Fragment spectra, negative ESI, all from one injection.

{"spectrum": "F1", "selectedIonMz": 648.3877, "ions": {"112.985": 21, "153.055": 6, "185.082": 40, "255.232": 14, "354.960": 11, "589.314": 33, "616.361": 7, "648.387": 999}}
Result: Best ion formula, uncertain: C32H59NO10P-. Energy setting: 10.
Fragment ions: 648.387: C32H59NO10P- (precursor); 616.361: C31H55NO9P- loss of CH4O; 589.314: C29H50O10P- loss of C3H9N; 255.232: C16H31O2-; 185.082: C9H13O4-; 153.055: C8H9O3-

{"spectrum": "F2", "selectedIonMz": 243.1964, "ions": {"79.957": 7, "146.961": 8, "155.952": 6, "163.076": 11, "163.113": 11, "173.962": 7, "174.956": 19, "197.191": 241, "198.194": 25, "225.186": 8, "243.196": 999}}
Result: Ion formula C14H27O3-; adduct and structure open. This scan alone may not settle the call. Energy setting: 20.
Fragment ions: 243.196: C14H27O3- (precursor); 197.191: C13H25O- loss of CH2O2; 163.113: C11H15O- loss of C3H12O2

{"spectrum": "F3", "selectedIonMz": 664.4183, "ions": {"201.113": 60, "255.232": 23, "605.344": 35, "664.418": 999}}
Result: C33H63NO10P-; most likely C33H64NO10P as [M-H]-. No structure assigned. Class: Glycerophospholipids. Energy setting: 10.
Fragment ions: 664.418: C33H63NO10P- (precursor); 605.344: C30H54O10P- loss of C3H9N; 255.232: C16H31O2-; 201.113: C10H17O4-

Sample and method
Study organism: Homo sapiens
Data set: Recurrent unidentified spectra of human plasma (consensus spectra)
